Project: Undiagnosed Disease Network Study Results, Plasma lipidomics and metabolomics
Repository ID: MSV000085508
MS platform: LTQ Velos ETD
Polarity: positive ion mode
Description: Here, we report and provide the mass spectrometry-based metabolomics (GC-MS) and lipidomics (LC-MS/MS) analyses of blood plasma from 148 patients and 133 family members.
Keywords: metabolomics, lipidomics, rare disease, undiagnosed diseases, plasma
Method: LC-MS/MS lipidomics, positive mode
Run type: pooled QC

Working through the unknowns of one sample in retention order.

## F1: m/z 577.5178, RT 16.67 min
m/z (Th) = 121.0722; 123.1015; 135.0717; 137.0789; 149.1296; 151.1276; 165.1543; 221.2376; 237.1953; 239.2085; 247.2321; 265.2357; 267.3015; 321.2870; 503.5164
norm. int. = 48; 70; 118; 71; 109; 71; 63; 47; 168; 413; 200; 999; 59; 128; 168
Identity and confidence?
Ion formula probably C37H69O4+. Much of the strong signal is not assigned to this ion.

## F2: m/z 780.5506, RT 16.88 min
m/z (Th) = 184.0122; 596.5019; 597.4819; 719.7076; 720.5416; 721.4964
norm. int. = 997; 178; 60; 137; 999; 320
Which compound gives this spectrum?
Ion formula probably C44H79NO8P+.

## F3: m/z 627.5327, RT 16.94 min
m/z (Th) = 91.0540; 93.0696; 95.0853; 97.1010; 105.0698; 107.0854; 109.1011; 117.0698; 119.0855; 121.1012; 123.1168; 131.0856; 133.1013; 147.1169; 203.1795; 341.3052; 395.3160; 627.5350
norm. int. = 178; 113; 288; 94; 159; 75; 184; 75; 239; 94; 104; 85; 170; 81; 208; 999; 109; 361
ion = C7H7+; C7H9+; C7H11+; C7H13+; C8H9+; C8H11+; C8H13+; C9H9+; C9H11+; C9H13+; C9H15+; C10H11+; C10H13+; C11H15+; C15H23+; C21H41O3+; C24H43O4+; C41H71O4+ (precursor)
Best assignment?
Ion formula probably C41H71O4+.

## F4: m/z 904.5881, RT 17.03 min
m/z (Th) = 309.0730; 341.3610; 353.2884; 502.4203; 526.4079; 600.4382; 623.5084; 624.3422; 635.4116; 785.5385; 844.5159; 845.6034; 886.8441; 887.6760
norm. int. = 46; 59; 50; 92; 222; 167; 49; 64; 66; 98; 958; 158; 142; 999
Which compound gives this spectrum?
Ion formula probably C47H87NO13P+. This scan alone may not settle the call.

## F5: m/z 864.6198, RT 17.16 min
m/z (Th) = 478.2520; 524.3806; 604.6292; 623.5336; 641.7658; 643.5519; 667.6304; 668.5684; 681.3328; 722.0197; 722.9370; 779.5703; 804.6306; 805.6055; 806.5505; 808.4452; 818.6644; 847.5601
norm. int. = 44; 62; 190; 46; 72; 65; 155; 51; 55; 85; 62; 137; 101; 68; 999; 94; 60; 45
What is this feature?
Ion formula probably C46H90NO11S+. This scan alone may not settle the call.

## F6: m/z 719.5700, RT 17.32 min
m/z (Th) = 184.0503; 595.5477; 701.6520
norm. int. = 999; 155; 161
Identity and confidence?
Tentatively the lipid SM 34:1;O3 (C39H79N2O7P, [M+H]+). This scan alone may not settle the call. (p = 0.59)

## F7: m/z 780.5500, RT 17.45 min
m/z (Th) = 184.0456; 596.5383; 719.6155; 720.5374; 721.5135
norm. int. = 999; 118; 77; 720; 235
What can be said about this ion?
Ion formula probably C44H79NO8P+.

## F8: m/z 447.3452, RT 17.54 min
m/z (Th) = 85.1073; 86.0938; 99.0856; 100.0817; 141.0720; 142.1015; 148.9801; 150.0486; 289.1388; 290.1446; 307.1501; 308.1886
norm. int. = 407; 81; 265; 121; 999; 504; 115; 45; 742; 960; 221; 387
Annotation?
Ion formula probably C28H47O4+. This scan alone may not settle the call. Much of the strong signal is not assigned to this ion.

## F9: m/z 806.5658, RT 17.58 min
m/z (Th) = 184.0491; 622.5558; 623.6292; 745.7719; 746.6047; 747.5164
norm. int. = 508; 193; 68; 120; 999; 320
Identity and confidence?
Ion formula probably C46H81NO8P+. Much of the strong signal is not assigned to this ion.

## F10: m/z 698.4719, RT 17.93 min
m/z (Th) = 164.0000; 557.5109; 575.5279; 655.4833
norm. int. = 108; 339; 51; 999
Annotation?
Composition C36H70NNaO8P+; not identified further. This scan alone may not settle the call. Much of the strong signal is not assigned to this ion.

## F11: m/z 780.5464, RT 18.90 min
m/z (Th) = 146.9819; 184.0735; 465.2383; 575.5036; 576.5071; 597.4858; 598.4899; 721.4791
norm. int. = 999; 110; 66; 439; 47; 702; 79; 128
ion = C2H5NaO4P+; -; C23H39NaO6P+; -; -; -; -; C39H71NaO8P+ (loss of C3H9N)
Identity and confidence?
Ion C42H80NNaO8P+, likely [M+Na]+ of C42H80NO8P; structure open. Likely class: Glycerophospholipids. (p = 0.83)

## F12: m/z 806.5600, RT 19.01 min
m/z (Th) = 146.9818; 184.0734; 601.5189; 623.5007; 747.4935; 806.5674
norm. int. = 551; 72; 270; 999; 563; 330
ion = C2H5NaO4P+; -; -; -; C41H73NaO8P+ (loss of C3H9N); C44H82NNaO8P+ (precursor)
Best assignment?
Ion formula probably C44H82NNaO8P+. Likely class: Glycerophospholipids. This scan alone may not settle the call. (p = 0.70)

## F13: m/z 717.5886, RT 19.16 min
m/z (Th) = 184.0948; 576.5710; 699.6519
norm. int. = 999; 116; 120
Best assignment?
Ion formula probably C40H82N2O6P+. This scan alone may not settle the call.

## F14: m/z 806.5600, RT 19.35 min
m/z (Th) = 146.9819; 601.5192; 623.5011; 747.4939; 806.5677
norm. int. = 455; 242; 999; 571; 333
ion = C2H5NaO4P+; -; -; C41H73NaO8P+ (loss of C3H9N); C44H82NNaO8P+ (precursor)
Identity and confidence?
Ion formula probably C44H82NNaO8P+. Likely class: Glycerophospholipids. This scan alone may not settle the call. (p = 0.68)

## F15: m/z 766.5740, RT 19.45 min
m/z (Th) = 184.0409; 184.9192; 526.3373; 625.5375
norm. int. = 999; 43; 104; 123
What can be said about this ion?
Ion formula probably C44H81NO7P+.

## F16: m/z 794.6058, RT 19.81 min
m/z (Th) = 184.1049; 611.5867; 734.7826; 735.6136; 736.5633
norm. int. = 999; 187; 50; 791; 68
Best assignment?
Ion formula probably C46H85NO7P+. This scan alone may not settle the call. Much of the strong signal is not assigned to this ion.

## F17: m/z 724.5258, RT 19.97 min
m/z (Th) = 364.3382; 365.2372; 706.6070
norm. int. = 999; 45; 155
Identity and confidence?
Ion formula probably C41H75NO7P+. This scan alone may not settle the call. Much of the strong signal is not assigned to this ion.

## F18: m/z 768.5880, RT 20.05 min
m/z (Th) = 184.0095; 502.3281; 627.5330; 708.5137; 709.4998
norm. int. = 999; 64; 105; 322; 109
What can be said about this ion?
Ion formula probably C44H83NO7P+. This scan alone may not settle the call. Much of the strong signal is not assigned to this ion.

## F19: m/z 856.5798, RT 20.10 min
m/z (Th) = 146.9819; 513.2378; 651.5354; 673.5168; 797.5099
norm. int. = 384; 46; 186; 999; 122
ion = C2H5NaO4P+; C27H39NaO6P+; -; -; C45H75NaO8P+ (loss of C3H9N)
Which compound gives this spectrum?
Tentatively the lipid PC 40:6 (C48H84NO8P, [M+Na]+). (p = 0.61)

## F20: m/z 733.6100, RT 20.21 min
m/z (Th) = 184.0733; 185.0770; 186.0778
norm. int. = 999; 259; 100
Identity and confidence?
Ion formula probably C41H84N2O6P+. What was isolated is the M+2 isotope of that ion. (p = 0.56)

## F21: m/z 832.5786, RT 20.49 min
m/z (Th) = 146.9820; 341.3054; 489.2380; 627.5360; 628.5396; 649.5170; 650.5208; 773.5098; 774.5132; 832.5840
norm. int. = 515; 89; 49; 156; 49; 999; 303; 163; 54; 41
ion = C2H5NaO4P+; C21H41O3+; C25H39NaO6P+; C41H71O4+; -; -; -; C43H75NaO8P+ (loss of C3H9N); -; C46H84NNaO8P+ (precursor)
Identity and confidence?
Composition C46H84NNaO8P+; not identified further. Likely class: Glycerophospholipids. (p = 0.91)

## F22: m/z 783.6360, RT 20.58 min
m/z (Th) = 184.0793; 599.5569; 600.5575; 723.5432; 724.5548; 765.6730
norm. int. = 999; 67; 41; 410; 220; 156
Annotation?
Ion formula probably C45H88N2O6P+. This scan alone may not settle the call. Much of the strong signal is not assigned to this ion.

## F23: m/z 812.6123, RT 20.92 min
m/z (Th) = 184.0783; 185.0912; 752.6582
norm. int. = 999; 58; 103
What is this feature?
Ion formula probably C46H87NO8P+. This scan alone may not settle the call. Much of the strong signal is not assigned to this ion.

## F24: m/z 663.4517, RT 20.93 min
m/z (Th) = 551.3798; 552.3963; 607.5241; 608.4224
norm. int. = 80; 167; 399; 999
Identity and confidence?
Composition C42H64O4P+; not identified further. This scan alone may not settle the call.

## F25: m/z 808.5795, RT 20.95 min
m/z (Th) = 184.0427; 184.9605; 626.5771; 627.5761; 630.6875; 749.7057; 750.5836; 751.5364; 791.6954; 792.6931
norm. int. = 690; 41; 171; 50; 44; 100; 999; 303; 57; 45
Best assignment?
Ion formula probably C44H84NNaO8P+. This scan alone may not settle the call.
